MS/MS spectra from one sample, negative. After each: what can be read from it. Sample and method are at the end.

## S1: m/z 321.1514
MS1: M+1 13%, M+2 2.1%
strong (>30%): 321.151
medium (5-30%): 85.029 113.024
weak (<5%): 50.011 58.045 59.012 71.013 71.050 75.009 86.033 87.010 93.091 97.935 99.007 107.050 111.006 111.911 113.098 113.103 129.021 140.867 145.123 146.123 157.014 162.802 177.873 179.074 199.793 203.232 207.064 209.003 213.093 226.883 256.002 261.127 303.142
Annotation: No confident formula. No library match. Eluted at 3.2 min. Collision energy 15.

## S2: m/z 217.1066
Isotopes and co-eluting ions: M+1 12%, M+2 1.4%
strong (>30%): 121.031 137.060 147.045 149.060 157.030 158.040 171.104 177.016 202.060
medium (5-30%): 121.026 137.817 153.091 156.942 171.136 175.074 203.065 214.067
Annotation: Composition C10H17O5-; not identified further. A better scan would help confirm this. Much of the strong signal is not assigned to this ion. Eluted at 3.2 min. Collision energy 15.

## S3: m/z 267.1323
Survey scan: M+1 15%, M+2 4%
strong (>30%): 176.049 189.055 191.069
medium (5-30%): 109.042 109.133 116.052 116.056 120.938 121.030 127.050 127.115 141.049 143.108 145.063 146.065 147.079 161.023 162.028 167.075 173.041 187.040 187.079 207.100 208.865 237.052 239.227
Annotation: Best ion formula, uncertain: C13H19N2O4-. A better scan would help confirm this. Much of the strong signal is not assigned to this ion. Eluted at 3.3 min. Collision energy 15.

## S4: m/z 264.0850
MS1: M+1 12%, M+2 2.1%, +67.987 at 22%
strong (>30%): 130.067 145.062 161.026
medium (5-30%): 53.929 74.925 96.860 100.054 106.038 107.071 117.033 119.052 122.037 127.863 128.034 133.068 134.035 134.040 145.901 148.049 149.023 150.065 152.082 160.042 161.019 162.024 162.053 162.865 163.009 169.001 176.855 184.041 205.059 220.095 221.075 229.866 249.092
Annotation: Best ion formula, uncertain: C13H14NO5-. A better scan would help confirm this. Much of the strong signal is not assigned to this ion. Eluted at 3.3 min. Collision energy 15.

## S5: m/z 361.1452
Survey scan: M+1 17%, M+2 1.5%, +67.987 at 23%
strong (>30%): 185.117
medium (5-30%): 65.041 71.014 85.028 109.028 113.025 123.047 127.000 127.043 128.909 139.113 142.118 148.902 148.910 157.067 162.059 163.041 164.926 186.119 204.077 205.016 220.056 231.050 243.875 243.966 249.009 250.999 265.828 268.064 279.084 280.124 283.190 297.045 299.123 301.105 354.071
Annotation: No confident formula. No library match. Eluted at 3.3 min. Collision energy 15.

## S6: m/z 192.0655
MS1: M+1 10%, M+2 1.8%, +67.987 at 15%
strong (>30%): 91.055 [C7H7-] 94.041 108.022 119.049 [C8H7O-] 121.025 131.015 133.027 133.066 [C9H9O-] 137.028 139.041 [C7H7O3-] 177.051 178.064
Annotation: Ion C10H10NO3-, likely [M-H]- of C10H11NO3; structure open. A better scan would help confirm this. Eluted at 3.3 min. Collision energy 15.
Candidates for C10H11NO3 [M-H]-, with the chance of each: 0.10 5-(2-hydroxy-5-methylphenyl)-1,3-oxazolidin-2-one, Cc1ccc(O)c(C2CNC(=O)O2)c1 | 0.06 5-(2-hydroxy-4-methylphenyl)-1,3-oxazolidin-2-one, Cc1ccc(C2CNC(=O)O2)c(O)c1 | 0.05 4-(2-hydroxyphenyl)-3-methyl-1,3-oxazolidin-2-one, CN1C(=O)OCC1c1ccccc1O | 0.03 3-Methylhippuric acid, Cc1cccc(C(=O)NCC(=O)O)c1 | 0.76 not listed

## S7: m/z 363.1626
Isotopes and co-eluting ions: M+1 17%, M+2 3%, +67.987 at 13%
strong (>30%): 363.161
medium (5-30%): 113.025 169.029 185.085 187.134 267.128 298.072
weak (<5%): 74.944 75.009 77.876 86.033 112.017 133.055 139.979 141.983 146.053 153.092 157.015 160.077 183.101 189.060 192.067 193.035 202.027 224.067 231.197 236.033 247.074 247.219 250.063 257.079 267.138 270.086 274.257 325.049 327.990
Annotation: Losses from the precursor: C6H12O6 to 183.101. No confident formula. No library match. Eluted at 3.4 min. Collision energy 15.

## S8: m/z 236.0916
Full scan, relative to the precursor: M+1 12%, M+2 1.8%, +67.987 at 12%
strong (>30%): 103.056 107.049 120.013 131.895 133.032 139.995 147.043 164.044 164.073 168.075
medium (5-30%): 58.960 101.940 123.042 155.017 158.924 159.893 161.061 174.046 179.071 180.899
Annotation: Composition C12H14NO4-; not identified further. A better scan would help confirm this. Much of the strong signal is not assigned to this ion. Eluted at 3.4 min. Collision energy 15.

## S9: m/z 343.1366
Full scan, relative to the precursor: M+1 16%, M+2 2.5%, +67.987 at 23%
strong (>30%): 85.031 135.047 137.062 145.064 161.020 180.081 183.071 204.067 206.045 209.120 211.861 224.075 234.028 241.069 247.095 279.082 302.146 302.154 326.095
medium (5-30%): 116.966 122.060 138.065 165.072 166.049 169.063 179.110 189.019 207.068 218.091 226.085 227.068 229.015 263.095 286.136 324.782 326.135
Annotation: Best ion formula, uncertain: C16H23O8-. A better scan would help confirm this. Much of the strong signal is not assigned to this ion. Eluted at 3.4 min. Collision energy 15.

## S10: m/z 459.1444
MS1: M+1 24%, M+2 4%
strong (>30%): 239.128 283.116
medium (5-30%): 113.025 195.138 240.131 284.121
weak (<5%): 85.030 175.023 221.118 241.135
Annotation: Formula candidates: C19H27N2O9S- (score 0.19, explains 94%). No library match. Eluted at 3.4 min. Collision energy 15.

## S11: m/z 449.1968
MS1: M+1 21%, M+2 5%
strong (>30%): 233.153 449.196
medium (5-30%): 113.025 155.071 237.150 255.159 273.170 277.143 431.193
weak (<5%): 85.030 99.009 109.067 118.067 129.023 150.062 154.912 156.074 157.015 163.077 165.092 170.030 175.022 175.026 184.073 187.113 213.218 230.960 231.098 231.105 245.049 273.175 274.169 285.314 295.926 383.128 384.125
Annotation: Formula candidates: C19H33N2O8S- (score 0.26, explains 91%). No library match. Eluted at 3.4 min. Collision energy 15.

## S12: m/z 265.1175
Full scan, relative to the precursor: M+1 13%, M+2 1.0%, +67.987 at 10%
strong (>30%): 81.035 [C5H5O-] 94.030 [C5H4NO-] 107.089 128.073 [C6H10NO2-] 188.070 223.107 [C11H15N2O3-]
medium (5-30%): 93.033 97.011 114.971 119.051 [C8H7O-] 130.981 131.173 140.086 145.063 [C5H9N2O3-] 145.098 [C6H13N2O2-] 147.043 149.993 152.013 155.109 [C9H15O2-] 191.067 197.082 [C10H13O4-] 205.046 219.064
Annotation: Ion C13H17N2O4-, likely [M-H]- of C13H18N2O4; structure open. A better scan would help confirm this. Eluted at 3.5 min. Collision energy 15.
Candidates for C13H18N2O4 [M-H]-, with the chance of each: 0.17 CC(=O)NC(CCCCn1cccc1C=O)C(=O)O (in silico) | 0.03 CC(=O)NC(CCCCn1ccccc1=O)C(=O)O (in silico) | 0.80 not listed

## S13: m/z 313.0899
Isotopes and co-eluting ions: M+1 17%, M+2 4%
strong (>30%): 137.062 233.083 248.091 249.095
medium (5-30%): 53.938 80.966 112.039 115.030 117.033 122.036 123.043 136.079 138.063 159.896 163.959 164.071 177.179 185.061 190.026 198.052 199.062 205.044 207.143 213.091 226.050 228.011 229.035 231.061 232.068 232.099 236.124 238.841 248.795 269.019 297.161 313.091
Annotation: Best ion formula, uncertain: C14H17O8-. A better scan would help confirm this. Eluted at 3.5 min. Collision energy 15.

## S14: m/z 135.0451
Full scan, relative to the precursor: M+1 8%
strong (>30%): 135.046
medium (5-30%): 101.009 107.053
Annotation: Composition C8H7O2-; not identified further. A better scan would help confirm this. Eluted at 3.5 min. Collision energy 15.

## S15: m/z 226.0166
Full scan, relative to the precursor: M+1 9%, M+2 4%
strong (>30%): 131.037 146.061 [C9H8NO-]
medium (5-30%): 132.042 226.018 [C9H8NO4S- precursor]
Annotation: Ion C9H8NO4S-, likely [M-H]- of C9H9NO4S; structure open. Eluted at 3.6 min. Collision energy 15.
Candidates for C9H9NO4S [M-H]-, with the chance of each: 0.08 Cn1ccc2cc(OS(=O)(=O)O)ccc21 (in silico) | 0.04 Cn1cc(OS(=O)(=O)O)c2ccccc21 (in silico) | 0.88 not listed

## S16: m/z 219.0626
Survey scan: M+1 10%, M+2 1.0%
strong (>30%): 147.043 [C7H8NaO2-]
medium (5-30%): 54.917 101.040 [C8H5-] 107.051 [C7H7O-] 127.076 [C7H11O2-] 137.051 139.039 148.046 152.014 154.945 159.043 [C8H8NaO2-] 159.923 179.988 219.062 [C10H12NaO4- precursor]
Annotation: Ion C10H12NaO4-, likely [M+Na-2H]- of C10H14O4; structure open. This ion alone may not settle the call. Eluted at 3.6 min. Collision energy 15.

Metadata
Instrument: Waters SYNAPT G2-S
